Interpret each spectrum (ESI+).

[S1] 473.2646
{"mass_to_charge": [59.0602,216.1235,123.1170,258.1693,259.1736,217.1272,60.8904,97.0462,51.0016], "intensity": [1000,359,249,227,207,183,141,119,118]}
Fragments with one fitting formula: 123.1170 C9H15+, 59.0602 C2H7N2+. The spectrum may be mixed. RT 102 s. Collision energy 30.

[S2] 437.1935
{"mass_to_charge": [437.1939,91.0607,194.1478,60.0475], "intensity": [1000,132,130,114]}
Tentative composition C24H30NaO6+. This scan alone may not settle the call. The spectrum may be mixed. RT 103 s. Collision energy 30.

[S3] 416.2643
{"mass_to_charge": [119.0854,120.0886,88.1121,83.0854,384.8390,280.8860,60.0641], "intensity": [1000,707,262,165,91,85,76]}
Fragments with one fitting formula: 119.0854 C9H11+, 88.1121 C5H14N+, 83.0854 C6H11+. The spectrum may be mixed. RT 103 s. Collision energy 30.

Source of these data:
Source: Caenorhabditis elegans
Mass spectrometer: Thermo Orbitrap ID-X Tribrid
Study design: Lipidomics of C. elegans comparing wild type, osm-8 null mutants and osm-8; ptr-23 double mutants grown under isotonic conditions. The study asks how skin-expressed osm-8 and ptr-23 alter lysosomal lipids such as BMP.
Medium: NGM plates with OP50, 51 mM NaCl
Material: whole worms (day 1 adults)
Method: positive mode lipidomics, C18
Genotype: osm-8(dr170) mutant
Time: day 1 adult
Data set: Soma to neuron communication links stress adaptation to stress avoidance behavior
